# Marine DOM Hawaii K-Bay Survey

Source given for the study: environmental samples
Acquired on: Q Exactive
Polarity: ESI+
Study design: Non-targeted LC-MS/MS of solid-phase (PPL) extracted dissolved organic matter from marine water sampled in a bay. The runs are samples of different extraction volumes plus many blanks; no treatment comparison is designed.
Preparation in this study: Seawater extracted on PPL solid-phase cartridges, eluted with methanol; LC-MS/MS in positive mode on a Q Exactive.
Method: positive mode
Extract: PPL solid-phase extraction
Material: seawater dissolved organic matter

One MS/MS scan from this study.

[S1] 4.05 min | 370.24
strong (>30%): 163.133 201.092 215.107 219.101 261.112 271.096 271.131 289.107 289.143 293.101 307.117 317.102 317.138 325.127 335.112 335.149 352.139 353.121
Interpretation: Small ions: 163.133 C8H19O3+.
